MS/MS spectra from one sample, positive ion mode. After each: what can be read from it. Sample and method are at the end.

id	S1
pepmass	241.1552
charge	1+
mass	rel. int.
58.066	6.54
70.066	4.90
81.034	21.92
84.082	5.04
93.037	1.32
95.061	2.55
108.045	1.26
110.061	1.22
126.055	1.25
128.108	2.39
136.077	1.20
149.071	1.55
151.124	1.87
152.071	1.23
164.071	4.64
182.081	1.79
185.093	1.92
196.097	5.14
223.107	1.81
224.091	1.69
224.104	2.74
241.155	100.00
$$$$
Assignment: Precursor loses C2H7N to 196.097. Peaks explained: 164.071 C9H10NO2+, 95.061 C5H7N2+, 84.082 C5H10N+, 81.034 C5H5O+, 70.066 C4H8N+, 58.066 C3H8N+. Tentative composition C12H21N2O3+. (p = 0.78). tR 0.9 min.

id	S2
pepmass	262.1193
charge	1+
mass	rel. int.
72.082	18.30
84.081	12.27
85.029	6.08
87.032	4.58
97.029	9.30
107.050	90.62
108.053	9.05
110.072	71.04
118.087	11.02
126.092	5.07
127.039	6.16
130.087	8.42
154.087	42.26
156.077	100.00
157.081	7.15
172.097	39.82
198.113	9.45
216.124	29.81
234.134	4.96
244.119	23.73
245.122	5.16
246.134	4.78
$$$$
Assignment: Fragment formulas: 156.077 C6H10N3O2+, 154.087 C8H12NO2+, 110.072 C5H8N3+, 107.050 C7H7O+. Tentatively O=C(O)C(Cc1cnc[nH]1)NCc1ccc(O)cc1 (C13H15N3O3, [M+H]+). Likely class: Carboxylic acids and derivatives. (p = 0.56). tR 0.8 min.
Candidates for C13H15N3O3 [M+H]+, with the chance of each: 56% O=C(O)C(Cc1cnc[nH]1)NCc1ccc(O)cc1 | 9% O=C(O)C(Cc1cnc[nH]1)NCc1ccccc1O | 35% none of these

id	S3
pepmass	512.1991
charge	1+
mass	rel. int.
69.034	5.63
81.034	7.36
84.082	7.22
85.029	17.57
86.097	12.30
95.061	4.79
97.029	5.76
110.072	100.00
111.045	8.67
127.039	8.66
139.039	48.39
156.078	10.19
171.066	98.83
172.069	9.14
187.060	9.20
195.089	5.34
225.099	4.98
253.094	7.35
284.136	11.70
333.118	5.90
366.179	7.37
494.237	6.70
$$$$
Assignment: Fragment formulas: 284.136 C10H22NO8+, 187.060 C8H11O5+, 171.066 C8H11O4+, 139.039 C7H7O3+, 111.045 C6H7O2+, 85.029 C4H5O2+. Composition C20H34NO14+; not identified further. (p = 1.00). tR 0.9 min.

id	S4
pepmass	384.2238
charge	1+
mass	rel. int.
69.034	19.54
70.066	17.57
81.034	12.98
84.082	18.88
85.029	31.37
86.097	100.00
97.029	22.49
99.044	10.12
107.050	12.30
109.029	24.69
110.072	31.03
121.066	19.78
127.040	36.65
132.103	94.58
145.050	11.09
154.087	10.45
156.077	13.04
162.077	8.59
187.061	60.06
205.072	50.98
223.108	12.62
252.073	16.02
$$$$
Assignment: Fragments with one fitting formula: 132.103 C6H14NO2+, 127.040 C6H7O3+, 121.066 C8H9O+, 110.072 C5H8N3+, 109.029 C6H5O2+, 97.029 C5H5O2+, 86.097 C5H12N+, 85.029 C4H5O2+. Formula: undetermined. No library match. tR 0.8 min.

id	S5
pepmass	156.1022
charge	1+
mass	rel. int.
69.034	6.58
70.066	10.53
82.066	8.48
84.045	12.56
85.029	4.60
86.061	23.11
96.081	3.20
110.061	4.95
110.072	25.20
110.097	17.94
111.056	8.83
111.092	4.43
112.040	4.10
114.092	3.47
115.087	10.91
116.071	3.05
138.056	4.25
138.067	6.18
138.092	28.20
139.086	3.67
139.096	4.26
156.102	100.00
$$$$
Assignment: Precursor loses H2O to 138.092, C2H2O to 114.092, CH2O2 to 110.097, C2H6O to 110.061. Assigned ions: 138.092 C8H12NO+, 86.061 C4H8NO+. C8H14NO2+; most likely C8H13NO2 as [M+H]+. No structure assigned. (p = 0.81). tR 0.7 min.

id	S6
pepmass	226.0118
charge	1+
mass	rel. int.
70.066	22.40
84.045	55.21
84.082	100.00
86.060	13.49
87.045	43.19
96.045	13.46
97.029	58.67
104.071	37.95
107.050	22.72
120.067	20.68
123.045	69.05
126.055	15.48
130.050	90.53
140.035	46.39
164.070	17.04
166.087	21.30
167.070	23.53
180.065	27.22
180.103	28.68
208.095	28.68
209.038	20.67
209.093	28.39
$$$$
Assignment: Fragments with one fitting formula: 130.050 C5H8NO3+, 87.045 C4H7O2+, 86.060 C4H8NO+, 84.045 C4H6NO+, 70.066 C4H8N+. Formula: undetermined. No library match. tR 0.8 min.

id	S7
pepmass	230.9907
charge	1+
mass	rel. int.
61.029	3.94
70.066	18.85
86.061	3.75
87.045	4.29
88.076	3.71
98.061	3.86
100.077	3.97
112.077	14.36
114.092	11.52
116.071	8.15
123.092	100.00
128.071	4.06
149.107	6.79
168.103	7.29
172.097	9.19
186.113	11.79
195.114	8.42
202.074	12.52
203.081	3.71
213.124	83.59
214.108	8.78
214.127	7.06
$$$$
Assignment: Formula: undetermined. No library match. tR 0.8 min.

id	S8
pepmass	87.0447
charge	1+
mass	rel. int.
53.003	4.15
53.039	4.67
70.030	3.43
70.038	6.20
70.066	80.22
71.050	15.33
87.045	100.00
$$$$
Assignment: Fragments with one fitting formula: 71.050 C4H7O+. Formula: undetermined. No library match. tR 0.7 min.

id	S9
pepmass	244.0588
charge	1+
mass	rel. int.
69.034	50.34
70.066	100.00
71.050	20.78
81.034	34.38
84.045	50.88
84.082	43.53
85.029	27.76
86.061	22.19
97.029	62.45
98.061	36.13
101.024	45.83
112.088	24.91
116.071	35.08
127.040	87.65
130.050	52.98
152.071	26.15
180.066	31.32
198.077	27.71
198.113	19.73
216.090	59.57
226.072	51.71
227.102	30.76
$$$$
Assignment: Fragments with one fitting formula: 130.050 C5H8NO3+, 127.040 C6H7O3+, 101.024 C4H5O3+, 97.029 C5H5O2+, 84.082 C5H10N+, 84.045 C4H6NO+, 70.066 C4H8N+, 69.034 C4H5O+. Ranked ion formulas (unconfirmed): C6H15NO7P+ (68% of fragment height). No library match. tR 0.9 min.

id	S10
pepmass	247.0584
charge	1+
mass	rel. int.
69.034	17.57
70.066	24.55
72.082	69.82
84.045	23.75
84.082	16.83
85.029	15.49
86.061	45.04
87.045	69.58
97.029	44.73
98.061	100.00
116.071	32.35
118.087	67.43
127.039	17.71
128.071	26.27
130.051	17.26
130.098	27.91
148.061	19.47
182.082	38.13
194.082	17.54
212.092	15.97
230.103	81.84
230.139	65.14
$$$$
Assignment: Fragments with one fitting formula: 130.098 C5H12N3O+, 118.087 C5H12NO2+, 116.071 C5H10NO2+, 98.061 C5H8NO+, 97.029 C5H5O2+, 87.045 C4H7O2+, 86.061 C4H8NO+, 72.082 C4H10N+. Formula: undetermined. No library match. tR 0.8 min.

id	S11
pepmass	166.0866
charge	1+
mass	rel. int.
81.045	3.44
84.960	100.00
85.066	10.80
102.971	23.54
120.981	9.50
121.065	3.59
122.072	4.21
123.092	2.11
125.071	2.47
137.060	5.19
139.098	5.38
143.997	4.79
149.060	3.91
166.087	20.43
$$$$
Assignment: Assigned ions: 137.060 C8H9O2+, 85.066 C5H9O+. Composition C9H12NO2+; not identified further. Much of the strong signal is not assigned to this ion. tR 0.7 min.

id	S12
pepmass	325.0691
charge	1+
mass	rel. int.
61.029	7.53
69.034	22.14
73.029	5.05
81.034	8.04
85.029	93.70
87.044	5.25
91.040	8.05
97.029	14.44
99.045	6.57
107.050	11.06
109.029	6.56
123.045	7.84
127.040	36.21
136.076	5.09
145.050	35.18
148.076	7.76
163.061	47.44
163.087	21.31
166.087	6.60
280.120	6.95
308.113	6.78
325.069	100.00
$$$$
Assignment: C13H18KO7+; most likely C13H18O7 as [M+K]+. No structure assigned. Another ion of the same compound would help confirm this. (p = 0.78). tR 0.8 min.

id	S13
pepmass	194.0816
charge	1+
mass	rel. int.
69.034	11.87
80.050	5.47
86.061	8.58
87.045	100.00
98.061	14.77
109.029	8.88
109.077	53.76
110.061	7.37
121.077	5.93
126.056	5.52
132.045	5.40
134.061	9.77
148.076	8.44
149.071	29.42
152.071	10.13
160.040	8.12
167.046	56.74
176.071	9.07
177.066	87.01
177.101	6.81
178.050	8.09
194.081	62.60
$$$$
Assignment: Precursor loses C2H2O to 152.071. Fragments: 152.071 C8H10NO2+, 98.061 C5H8NO+, 87.045 C4H7O2+, 69.034 C4H5O+. C10H12NO3+; most likely C10H11NO3 as [M+H]+. No structure assigned. Much of the strong signal is not assigned to this ion. tR 0.8 min.

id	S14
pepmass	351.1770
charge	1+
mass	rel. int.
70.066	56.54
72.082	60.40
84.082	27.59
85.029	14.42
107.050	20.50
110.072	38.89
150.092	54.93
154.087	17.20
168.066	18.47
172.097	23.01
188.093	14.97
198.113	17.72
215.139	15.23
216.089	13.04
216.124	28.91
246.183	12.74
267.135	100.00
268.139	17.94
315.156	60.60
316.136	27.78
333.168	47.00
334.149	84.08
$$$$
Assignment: Precursor loses H2O to 333.168, 2 H2O to 315.156. Fragments with one fitting formula: 154.087 C8H12NO2+, 150.092 C9H12NO+, 110.072 C5H8N3+, 107.050 C7H7O+, 85.029 C4H5O2+, 84.082 C5H10N+, 72.082 C4H10N+, 70.066 C4H8N+. Formula: undetermined. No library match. tR 0.9 min.

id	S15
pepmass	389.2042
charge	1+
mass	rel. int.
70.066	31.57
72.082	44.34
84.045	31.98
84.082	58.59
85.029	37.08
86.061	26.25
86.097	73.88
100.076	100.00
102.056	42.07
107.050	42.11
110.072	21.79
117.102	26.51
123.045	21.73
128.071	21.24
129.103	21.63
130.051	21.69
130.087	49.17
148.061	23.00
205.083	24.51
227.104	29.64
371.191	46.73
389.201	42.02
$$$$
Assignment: Fragments with one fitting formula: 130.087 C6H12NO2+, 107.050 C7H7O+, 102.056 C4H8NO2+, 100.076 C5H10NO+, 86.097 C5H12N+, 85.029 C4H5O2+, 84.082 C5H10N+, 72.082 C4H10N+. Ranked ion formulas (unconfirmed): C16H29N4O7+ (94% of fragment height). If right, neutral C16H28N4O7, [M+H]+. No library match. tR 0.8 min.

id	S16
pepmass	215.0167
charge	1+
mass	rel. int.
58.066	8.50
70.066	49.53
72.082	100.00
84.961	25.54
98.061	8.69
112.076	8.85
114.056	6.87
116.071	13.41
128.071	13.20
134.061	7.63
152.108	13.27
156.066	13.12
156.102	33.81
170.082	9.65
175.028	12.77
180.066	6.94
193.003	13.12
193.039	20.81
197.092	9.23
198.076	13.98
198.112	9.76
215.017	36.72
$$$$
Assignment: Formula: undetermined. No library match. tR 0.8 min.

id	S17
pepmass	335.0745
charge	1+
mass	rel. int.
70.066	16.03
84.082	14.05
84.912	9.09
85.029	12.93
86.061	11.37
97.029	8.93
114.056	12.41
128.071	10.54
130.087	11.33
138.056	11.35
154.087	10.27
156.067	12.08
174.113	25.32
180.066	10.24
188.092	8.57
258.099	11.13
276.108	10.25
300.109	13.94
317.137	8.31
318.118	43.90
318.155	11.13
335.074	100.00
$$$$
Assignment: Fragments with one fitting formula: 174.113 C8H16NO3+, 156.067 C7H10NO3+, 138.056 C7H8NO2+, 130.087 C6H12NO2+, 114.056 C5H8NO2+, 86.061 C4H8NO+, 85.029 C4H5O2+, 84.082 C5H10N+. Formula: undetermined. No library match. tR 0.8 min.

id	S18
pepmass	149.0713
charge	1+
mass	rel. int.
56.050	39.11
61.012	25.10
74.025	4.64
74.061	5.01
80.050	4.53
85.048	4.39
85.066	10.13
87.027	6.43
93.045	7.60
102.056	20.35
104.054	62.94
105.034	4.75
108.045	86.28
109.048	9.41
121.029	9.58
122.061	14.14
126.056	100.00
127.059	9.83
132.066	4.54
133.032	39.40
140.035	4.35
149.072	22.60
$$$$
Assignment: Precursor loses HCN to 122.061. Assigned ions: 122.061 C7H8NO+, 108.045 C6H6NO+, 105.034 C7H5O+, 93.045 C5H5N2+, 80.050 C5H6N+, 56.050 C3H6N+. Tentative composition C8H9N2O+. Much of the strong signal is not assigned to this ion. tR 0.8 min.

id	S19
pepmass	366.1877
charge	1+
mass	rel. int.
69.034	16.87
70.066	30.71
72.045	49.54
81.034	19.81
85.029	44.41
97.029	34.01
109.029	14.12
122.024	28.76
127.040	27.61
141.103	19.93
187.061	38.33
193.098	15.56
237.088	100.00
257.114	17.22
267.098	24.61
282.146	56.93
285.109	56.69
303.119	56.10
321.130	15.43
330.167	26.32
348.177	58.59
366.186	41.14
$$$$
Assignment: Precursor loses H2O to 348.177, 2 H2O to 330.167, C2H7N to 321.130. Peaks explained: 285.109 C12H17N2O6+, 282.146 C13H20N3O4+, 237.088 C11H13N2O4+. Tentative composition C14H28N3O8+. (p = 0.61). tR 0.7 min.

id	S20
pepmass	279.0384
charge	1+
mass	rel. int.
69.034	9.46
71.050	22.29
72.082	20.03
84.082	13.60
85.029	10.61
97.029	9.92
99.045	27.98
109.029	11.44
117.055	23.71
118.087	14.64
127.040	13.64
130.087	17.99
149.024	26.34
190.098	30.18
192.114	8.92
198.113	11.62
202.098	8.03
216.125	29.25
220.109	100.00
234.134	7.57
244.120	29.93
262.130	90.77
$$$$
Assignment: Fragments with one fitting formula: 149.024 C8H5O3+, 130.087 C6H12NO2+, 127.040 C6H7O3+, 117.055 C5H9O3+, 99.045 C5H7O2+, 84.082 C5H10N+, 72.082 C4H10N+, 71.050 C4H7O+. Formula: undetermined. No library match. tR 0.9 min.

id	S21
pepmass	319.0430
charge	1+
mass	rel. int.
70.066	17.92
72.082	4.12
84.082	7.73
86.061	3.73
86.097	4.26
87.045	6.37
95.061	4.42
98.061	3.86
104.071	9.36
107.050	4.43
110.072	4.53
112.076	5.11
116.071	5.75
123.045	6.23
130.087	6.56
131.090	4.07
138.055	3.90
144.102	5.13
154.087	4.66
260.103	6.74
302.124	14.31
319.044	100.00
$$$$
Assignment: Fragments with one fitting formula: 123.045 C7H7O2+, 116.071 C5H10NO2+, 112.076 C6H10NO+, 110.072 C5H8N3+, 104.071 C4H10NO2+, 87.045 C4H7O2+, 84.082 C5H10N+, 70.066 C4H8N+. Formula: undetermined. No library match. tR 0.8 min.

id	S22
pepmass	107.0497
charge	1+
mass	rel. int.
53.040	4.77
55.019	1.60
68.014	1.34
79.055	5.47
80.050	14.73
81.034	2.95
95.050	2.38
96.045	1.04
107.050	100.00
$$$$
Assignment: Precursor loses CO to 79.055. Fragment formulas: 81.034 C5H5O+, 79.055 C6H7+, 55.019 C3H3O+, 53.040 C4H5+. Composition C7H7O+; not identified further. (p = 0.98). tR 0.8 min.

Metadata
Sample origin: Cyrtopodium glutiniferum
MS platform: Q Exactive Plus
Study design: Extracts of the orchid Cyrtopodium glutiniferum from the Brazilian Atlantic Forest were profiled by LC-MS for bioprospecting of potentially therapeutic compounds. Runs come from two sample groups, each with three samples injected in triplicate.
Preparation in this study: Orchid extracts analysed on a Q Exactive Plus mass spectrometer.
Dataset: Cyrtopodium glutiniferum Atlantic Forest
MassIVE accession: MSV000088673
